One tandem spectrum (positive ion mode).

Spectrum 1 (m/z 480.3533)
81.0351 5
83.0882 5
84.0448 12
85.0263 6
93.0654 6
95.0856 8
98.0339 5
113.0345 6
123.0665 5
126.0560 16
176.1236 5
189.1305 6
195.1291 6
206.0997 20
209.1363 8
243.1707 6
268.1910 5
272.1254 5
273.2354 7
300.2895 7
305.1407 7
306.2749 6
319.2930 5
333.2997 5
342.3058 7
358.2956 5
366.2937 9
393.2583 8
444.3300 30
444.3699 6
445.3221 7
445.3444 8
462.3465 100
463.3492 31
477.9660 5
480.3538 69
Ion formula probably C24H50NO8+. It comes off at 238 s.

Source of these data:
Source: Homo sapiens
Instrument: maXis
Extract: methanol-water (1:1)
Method: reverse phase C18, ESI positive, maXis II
Clinical group: healthy
Material: feces
Dataset: twin study
